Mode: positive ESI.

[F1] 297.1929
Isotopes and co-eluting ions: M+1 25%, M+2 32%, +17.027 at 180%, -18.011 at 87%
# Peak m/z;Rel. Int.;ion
89.0601;1000;C4H9O2+
103.0760;724;C5H11O2+ (*CCOCCOC)
281.1966;430;
87.0443;316;C4H7O2+
147.1024;268;C7H15O3+ (*CCOCCOCCOC)
133.0859;249;C6H13O3+
ID: Likely hexaethylene glycol monomethyl ether, COCCOCCOCCOCCOCCOCCO (C13H28O7, [M+H]+). tR 2.5 min. Collision energy 20.
Chance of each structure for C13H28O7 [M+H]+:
- hexaethylene glycol monomethyl ether, COCCOCCOCCOCCOCCOCCO 0.74
- none of these 0.26

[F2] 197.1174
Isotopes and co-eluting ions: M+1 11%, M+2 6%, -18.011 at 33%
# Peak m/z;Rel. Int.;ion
67.0549;1000;C5H7+
91.0543;847;C7H7+
195.0886;702;
133.1022;646;C10H13+ loss of CH2O2 + H2O
ID: Tentative composition C11H17O3+. tR 2.5 min. Collision energy 20.

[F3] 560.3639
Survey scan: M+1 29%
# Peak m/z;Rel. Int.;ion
560.3650;1000;C25H54NO12+ (precursor)
89.0601;948;C4H9O2+
103.0397;714;C4H7O3+
133.0861;547;C6H13O3+
117.0553;493;C5H9O3+
103.0756;437;C5H11O2+
529.3381;285;
147.1015;281;C7H15O3+
177.1119;196;C8H17O4+
543.3389;184;C25H51O12+ loss of NH3
299.2583;174;C18H35O3+
343.2463;169;
101.0598;153;C5H9O2+
547.3342;152;
191.1282;150;C9H19O4+
558.3905;144;
147.0640;126;
161.0805;121;C7H13O4+
527.3229;114;
281.2477;106;C18H33O2+
161.1167;102;C8H17O3+
87.0448;90;C4H7O2+
ID: Tentative composition C25H54NO12+. tR 2.5 min. Collision energy 20.
Chance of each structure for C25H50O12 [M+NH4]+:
- CCCCOCCOCCOCCOCCOCCOCCOCCOCCOCCOCC(=O)OC 0.19
- COCCOCCOCCOCCOCCOCCOCCOCCOCCOCC(=O)OC(C)(C)C 0.18
- none of these 0.63

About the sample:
Organism or sample type: Homo sapiens
Mass spectrometer: Bruker Impact II QqTOF
Preparation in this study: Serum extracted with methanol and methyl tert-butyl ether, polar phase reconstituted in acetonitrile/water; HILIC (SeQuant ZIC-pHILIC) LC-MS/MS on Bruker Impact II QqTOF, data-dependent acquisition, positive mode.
Sample metadata: clinical group: decompensated NAFLD-related cirrhosis; material: serum; method: HILIC; SeQuant ZIC-pHILIC Column; Bruker Impact II QqTOF; chromatography: HILIC; SeQuant ZIC-pHILIC Column
Study: Cirrhosis-related metabolomics study
Repository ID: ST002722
